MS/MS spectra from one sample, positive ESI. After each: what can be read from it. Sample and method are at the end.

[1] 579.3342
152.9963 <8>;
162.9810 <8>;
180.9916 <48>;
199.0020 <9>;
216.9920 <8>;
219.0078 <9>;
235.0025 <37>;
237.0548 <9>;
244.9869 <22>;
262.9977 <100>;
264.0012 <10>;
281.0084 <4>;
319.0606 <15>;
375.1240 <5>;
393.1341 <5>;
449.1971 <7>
Ion formula probably C28H52O10P+. A better scan would help confirm this. It comes off at 8.3 min.

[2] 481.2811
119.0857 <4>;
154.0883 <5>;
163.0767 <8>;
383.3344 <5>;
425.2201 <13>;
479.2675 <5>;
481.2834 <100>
Ion formula probably C32H37N2O2+. A better scan would help confirm this. Estimated probability 0.68. It comes off at 8.3 min.
Peak formulas, by exact mass: m/z 119.0857 C9H11+ | m/z 154.0883 C8H12NO2+ | m/z 163.0767 C10H11O2+ | m/z 425.2201 C28H29N2O2+ | m/z 481.2834 C32H37N2O2+ (precursor)
Ranked candidates for C32H36N2O2 [M+H]+: 4-[4-(4-butoxyanilino)phenyl]-N-(4-butoxyphenyl)aniline, CCCCOc1ccc(Nc2ccc(-c3ccc(Nc4ccc(OCCCC)cc4)cc3)cc2)cc1: 6% | CCCCn1c2cc3c(=O)c4c(C)cc(C)cc4n(CCCC)c3cc2c(=O)c2c(C)cc(C)cc21: 5% | 2,5,9-tributyl-12H-quinolino[2,3-b]acridine-7,14-dione, CCCCc1ccc2[nH]c3cc4c(=O)c5cc(CCCC)ccc5n(CCCC)c4cc3c(=O)c2c1: 3% | none of these: 86%

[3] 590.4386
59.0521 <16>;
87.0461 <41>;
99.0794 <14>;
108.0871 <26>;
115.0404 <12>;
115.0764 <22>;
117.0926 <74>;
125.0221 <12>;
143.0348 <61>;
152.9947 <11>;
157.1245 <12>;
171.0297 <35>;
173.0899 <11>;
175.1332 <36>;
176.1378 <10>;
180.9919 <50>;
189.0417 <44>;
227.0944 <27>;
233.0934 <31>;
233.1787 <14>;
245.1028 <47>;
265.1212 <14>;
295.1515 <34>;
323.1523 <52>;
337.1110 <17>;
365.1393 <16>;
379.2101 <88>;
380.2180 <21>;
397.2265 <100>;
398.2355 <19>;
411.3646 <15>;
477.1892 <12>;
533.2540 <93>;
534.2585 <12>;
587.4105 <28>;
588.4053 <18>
By mass alone: 157.1245 C9H17O2+, 87.0461 C4H7O2+. It comes off at 8.4 min.

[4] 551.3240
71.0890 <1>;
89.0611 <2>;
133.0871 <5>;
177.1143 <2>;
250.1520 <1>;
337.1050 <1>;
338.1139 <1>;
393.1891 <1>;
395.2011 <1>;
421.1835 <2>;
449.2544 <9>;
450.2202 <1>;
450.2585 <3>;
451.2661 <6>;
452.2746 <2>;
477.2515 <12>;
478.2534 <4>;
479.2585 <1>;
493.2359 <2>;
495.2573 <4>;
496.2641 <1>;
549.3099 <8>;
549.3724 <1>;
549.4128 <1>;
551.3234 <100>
Ion formula probably C33H44FN2O4+. A better scan would help confirm this. Estimated probability 0.73. It comes off at 8.4 min.
Peak formulas, by exact mass: m/z 393.1891 C25H26FO3+ | m/z 421.1835 C26H26FO4+ | m/z 452.2746 C32H35FN+ | m/z 477.2515 C29H34FN2O3+ | m/z 551.3234 C33H44FN2O4+ (precursor)
Ranked candidates for C33H43FN2O4 [M+H]+: Cc1nc2c(cc(C3CCC(C)(C)CC3)n2C)c(-c2cc(F)c3c(c2C)CCCO3)c1C(OC(C)(C)C)C(=O)O: 27% | none of these: 73%

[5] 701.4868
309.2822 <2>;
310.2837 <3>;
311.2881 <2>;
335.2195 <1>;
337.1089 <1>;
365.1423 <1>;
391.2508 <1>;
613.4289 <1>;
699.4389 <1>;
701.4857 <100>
Tentatively CCCCCCCCC=CCCCCCCCC(=O)OCCOCCOCCOCCOCCOCCOCCOCCOCCO or a related isomer (C36H70O11, [M+Na]+). A better scan would help confirm this. Estimated probability 0.53. It comes off at 8.5 min.
Peak formulas, by exact mass: m/z 309.2822 C20H37O2+ | m/z 701.4857 C36H70NaO11+ (precursor)
Ranked candidates for C36H70O11 [M+Na]+: CCCCCCCCC=CCCCCCCCC(=O)OCCOCCOCCOCCOCCOCCOCCOCCOCCO: 53% | none of these: 47%

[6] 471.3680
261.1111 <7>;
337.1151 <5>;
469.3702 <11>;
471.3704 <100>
Ion formula probably C27H51O6+. It comes off at 8.5 min.

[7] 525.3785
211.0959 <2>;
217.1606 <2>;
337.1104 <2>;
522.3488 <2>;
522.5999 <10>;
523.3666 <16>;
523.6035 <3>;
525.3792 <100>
Ion formula probably C28H54NaO7+. A better scan would help confirm this. It comes off at 8.6 min.

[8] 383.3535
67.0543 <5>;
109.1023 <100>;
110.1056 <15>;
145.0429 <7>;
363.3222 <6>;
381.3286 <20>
C24H47O3+; most likely C24H46O3 as [M+H]+. No structure assigned. Estimated probability 0.82. It comes off at 8.7 min.
Peak formulas, by exact mass: m/z 67.0543 C5H7+ | m/z 109.1023 C8H13+

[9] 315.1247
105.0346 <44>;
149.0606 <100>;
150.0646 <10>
[M+H]+ of C18H18O5; probably Diethylene glycol dibenzoate, O=C(OCCOCCOC(=O)c1ccccc1)c1ccccc1 or a near isomer. Estimated probability 0.89. It comes off at 8.7 min.
Peak formulas, by exact mass: m/z 105.0346 C7H5O+ | m/z 149.0606 C9H9O2+
Ranked candidates for C18H18O5 [M+H]+: Diethylene glycol dibenzoate, O=C(OCCOCCOC(=O)c1ccccc1)c1ccccc1: 45% | none of these: 55%

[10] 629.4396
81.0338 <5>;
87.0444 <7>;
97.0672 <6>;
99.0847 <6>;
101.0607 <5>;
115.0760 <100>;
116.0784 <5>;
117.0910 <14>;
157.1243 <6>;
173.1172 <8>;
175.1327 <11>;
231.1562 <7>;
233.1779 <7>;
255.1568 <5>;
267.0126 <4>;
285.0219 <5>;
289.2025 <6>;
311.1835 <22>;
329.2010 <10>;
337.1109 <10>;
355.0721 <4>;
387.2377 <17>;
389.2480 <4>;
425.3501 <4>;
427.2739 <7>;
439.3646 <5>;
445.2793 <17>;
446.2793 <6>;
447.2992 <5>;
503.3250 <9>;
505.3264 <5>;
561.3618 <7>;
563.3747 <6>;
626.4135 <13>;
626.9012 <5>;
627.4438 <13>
By mass alone: 157.1243 C9H17O2+, 87.0444 C4H7O2+. It comes off at 8.7 min.

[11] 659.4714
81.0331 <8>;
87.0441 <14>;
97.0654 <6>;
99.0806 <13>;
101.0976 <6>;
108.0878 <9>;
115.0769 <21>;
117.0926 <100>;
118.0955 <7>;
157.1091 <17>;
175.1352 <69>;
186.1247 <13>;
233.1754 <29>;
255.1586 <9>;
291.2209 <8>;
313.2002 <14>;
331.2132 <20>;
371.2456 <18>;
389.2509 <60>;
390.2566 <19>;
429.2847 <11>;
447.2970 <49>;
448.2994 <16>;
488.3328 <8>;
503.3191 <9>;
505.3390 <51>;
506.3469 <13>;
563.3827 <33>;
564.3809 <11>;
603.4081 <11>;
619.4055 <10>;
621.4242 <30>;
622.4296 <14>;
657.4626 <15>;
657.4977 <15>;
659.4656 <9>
Precursor loses C4H8 to 603.4081. By mass alone: 87.0441 C4H7O2+. It comes off at 8.8 min.

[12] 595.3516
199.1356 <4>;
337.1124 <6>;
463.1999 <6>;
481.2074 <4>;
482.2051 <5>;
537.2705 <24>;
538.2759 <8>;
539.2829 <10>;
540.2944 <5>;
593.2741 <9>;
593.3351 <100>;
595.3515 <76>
Formula candidates: C32H51O10+ 0.16. It comes off at 8.9 min.

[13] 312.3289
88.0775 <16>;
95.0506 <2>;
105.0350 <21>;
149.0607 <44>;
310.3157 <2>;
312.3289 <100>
Composition C20H42NO+; not identified further. A better scan would help confirm this. It comes off at 8.9 min.

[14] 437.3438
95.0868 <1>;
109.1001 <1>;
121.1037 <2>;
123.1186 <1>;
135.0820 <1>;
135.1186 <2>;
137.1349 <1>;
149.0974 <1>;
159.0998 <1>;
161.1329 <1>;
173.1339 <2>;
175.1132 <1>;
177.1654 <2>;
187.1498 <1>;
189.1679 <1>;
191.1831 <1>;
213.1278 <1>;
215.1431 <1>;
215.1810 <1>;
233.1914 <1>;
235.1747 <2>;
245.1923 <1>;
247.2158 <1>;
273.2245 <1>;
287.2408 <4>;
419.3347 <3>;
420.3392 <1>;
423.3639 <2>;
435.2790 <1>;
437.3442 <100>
Ion formula probably C30H45O2+. Estimated probability 0.80. It comes off at 8.9 min.
Peak formulas, by exact mass: m/z 95.0868 C7H11+ | m/z 109.1001 C8H13+ | m/z 123.1186 C9H15+ | m/z 135.0820 C9H11O+ | m/z 135.1186 C10H15+ | m/z 149.0974 C10H13O+ | m/z 161.1329 C12H17+ | m/z 173.1339 C13H17+ | m/z 175.1132 C12H15O+ | m/z 177.1654 C13H21+ | m/z 187.1498 C14H19+ | m/z 213.1278 C15H17O+ | m/z 215.1431 C15H19O+ | m/z 215.1810 C16H23+ | m/z 233.1914 C16H25O+ | m/z 245.1923 C17H25O+ | m/z 273.2245 C19H29O+ | m/z 287.2408 C20H31O+ | m/z 419.3347 C30H43O+ | m/z 437.3442 C30H45O2+ (precursor)

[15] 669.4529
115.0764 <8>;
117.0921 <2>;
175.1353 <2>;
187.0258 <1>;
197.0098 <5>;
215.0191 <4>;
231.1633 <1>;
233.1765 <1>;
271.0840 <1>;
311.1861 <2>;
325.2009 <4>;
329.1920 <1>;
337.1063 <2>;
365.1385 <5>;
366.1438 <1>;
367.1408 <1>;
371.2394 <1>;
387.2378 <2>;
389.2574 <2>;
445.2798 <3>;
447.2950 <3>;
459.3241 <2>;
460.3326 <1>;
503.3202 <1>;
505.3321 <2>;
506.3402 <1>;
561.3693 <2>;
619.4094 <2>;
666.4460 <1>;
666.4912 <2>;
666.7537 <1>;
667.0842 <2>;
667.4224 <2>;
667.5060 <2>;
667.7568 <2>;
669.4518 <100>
Ion formula probably C35H67NaO8P+. Another ion of the same compound would help confirm this. It comes off at 8.9 min.

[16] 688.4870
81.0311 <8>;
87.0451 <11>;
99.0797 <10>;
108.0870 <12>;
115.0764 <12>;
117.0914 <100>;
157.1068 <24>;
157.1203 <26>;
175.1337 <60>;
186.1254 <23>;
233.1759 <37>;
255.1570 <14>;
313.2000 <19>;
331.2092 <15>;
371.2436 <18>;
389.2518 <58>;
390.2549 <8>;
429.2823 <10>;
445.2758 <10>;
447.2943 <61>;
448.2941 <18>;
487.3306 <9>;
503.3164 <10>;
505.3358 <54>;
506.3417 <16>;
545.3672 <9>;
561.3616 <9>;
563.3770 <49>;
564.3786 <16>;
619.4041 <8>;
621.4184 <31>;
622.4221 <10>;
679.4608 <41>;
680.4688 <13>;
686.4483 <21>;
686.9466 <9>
By mass alone: 87.0451 C4H7O2+. It comes off at 9.0 min.

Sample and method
Organism or sample type: Homo sapiens
Acquired on: maXis
Preparation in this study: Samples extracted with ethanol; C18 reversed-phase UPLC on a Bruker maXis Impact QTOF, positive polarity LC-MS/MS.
Method: C18 RP-UPLC maXis Impact positive mode
Material: oral cavity swab
Clinical group: healthy late preterm infant
Accession: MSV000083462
